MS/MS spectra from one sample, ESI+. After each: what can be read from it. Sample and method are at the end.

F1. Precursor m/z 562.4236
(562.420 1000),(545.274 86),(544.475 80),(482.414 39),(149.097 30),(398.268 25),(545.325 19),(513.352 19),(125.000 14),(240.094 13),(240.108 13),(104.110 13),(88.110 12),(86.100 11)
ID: Tentative composition C30H61NO6P+. A better scan would help confirm this. Observed at 3.8 min.

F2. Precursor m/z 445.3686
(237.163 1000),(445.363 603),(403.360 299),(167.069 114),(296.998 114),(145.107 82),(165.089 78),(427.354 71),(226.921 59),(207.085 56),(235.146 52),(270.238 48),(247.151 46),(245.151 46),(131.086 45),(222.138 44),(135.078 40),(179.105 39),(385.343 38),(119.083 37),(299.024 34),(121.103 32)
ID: Tentative composition C29H49O3+. A better scan would help confirm this. Observed at 3.8 min.
Peak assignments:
445.363: C29H49O3+ (precursor)
403.360: C27H47O2+ loss of C2H2O
237.163: C18H21+
167.069: C9H11O3+
131.086: C10H11+

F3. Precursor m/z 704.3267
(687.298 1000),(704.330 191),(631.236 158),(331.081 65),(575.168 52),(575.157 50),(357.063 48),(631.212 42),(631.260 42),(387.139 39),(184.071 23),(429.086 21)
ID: Unknown. Observed at 3.9 min.

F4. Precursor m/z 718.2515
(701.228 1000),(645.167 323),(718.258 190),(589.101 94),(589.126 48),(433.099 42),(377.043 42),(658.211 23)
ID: Neutral losses: NH3 to 701.228. Ranked ion formulas (unconfirmed): C31H44NO18+ (100% of fragment height); C29H45NNaO18+ (100% of fragment height). The first would be C31H40O18 as [M+NH4]+. If C31H44NO18+: main product ions: 701.228 C31H41O18+, 645.167 C27H33O18+, 589.101 C23H25O18+, 433.099 C17H21O13+. Observed at 3.9 min.

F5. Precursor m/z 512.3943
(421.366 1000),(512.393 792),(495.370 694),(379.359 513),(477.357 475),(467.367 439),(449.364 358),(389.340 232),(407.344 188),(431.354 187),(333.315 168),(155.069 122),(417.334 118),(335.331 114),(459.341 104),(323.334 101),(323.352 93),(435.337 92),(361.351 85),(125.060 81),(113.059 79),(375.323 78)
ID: Ion C29H54NO6+, likely [M+NH4]+ of C29H50O6; structure open. Observed at 3.9 min.
Peak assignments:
512.393: C29H54NO6+ (precursor)
495.370: C29H51O6+ loss of NH3
477.357: C29H49O5+ loss of H2O + NH3
449.364: C28H49O4+ loss of CH5NO2
431.354: C28H47O3+ loss of CH7NO3
421.366: C27H49O3+ loss of C2H5NO3
417.334: C27H45O3+ loss of C2H9NO3
389.340: C26H45O2+
379.359: C25H47O2+
335.331: C23H43O+
333.315: C23H41O+
125.060: C7H9O2+
113.059: C6H9O2+

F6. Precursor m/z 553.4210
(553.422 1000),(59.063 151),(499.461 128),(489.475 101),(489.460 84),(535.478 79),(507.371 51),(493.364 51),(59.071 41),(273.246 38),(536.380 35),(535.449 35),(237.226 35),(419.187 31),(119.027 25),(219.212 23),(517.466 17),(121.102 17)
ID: Tentative composition C31H57N2O6+. Another ion of the same compound would help confirm this. Observed at 3.9 min.

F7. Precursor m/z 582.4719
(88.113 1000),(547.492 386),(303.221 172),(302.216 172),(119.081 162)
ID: Tentative composition C34H64NO6+. A better scan would help confirm this. Observed at 3.9 min.
Peak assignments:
303.221: C19H29NO2+•
88.113: C5H14N+

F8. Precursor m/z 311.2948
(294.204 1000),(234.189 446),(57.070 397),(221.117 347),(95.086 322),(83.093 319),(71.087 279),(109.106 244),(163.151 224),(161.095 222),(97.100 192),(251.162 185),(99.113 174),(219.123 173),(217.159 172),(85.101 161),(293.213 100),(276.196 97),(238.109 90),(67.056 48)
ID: Fragments with one fitting formula: 95.086 C7H11+, 85.101 C6H13+, 71.087 C5H11+, 57.070 C4H9+. Observed at 3.9 min.

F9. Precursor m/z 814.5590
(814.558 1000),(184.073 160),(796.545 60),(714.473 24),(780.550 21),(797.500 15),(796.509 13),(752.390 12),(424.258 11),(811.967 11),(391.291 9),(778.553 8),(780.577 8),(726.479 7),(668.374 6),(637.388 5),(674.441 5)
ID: Ion C44H81NO10P+, likely [M+H]+ of C44H80NO10P; structure open. Observed at 4.0 min.
Peak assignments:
814.558: C44H81NO10P+ (precursor)
796.545: C44H79NO9P+ loss of H2O
714.473: C38H69NO9P+
184.073: C5H15NO4P+

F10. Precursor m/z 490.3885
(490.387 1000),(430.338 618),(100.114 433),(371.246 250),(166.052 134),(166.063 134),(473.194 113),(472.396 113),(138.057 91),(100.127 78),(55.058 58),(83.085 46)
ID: Composition C30H52NO4+; not identified further. A better scan would help confirm this. Some main peaks are unassigned, so the spectrum may be mixed. Observed at 4.0 min.

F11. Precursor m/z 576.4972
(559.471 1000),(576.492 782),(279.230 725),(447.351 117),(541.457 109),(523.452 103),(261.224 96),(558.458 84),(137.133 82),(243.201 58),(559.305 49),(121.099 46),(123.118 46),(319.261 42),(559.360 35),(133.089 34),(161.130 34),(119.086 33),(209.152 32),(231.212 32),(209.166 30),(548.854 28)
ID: Neutral losses: NH3 to 559.471. Fragments with one fitting formula: 137.133 C10H17+. Ranked ion formulas (unconfirmed): C34H67NNaO4+ (71% of fragment height). Observed at 4.0 min.

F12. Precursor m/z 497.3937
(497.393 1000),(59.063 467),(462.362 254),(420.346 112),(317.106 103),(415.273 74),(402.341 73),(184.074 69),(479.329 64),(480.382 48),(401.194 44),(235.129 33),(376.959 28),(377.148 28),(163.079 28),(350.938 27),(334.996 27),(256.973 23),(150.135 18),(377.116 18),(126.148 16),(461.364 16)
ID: Composition C28H53N2O5+; not identified further. Another ion of the same compound would help confirm this. Observed at 4.1 min.

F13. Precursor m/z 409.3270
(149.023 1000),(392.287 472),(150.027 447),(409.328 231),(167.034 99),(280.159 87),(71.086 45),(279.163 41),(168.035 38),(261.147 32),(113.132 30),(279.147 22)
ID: Tentative composition C23H46NaO4+. Another ion of the same compound would help confirm this. Observed at 4.1 min.

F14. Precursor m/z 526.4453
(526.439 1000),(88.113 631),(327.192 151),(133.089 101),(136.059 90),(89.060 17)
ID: Ranked ion formulas (unconfirmed): C31H60NO5+ (80% of fragment height). If C31H60NO5+: main product ions: 136.059 C4H10NO4+, 88.113 C5H14N+. Observed at 4.1 min.

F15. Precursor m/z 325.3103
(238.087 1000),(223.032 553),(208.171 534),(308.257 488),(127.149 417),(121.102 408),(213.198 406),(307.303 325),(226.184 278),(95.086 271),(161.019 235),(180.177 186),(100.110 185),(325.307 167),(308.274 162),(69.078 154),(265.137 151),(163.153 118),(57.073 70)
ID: Tentative composition C21H41O2+. Another ion of the same compound would help confirm this. Observed at 4.1 min.

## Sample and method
Species: Homo sapiens
This injection: clinical group: metabolic syndrome; material: plasma; time: visit 3
Dataset: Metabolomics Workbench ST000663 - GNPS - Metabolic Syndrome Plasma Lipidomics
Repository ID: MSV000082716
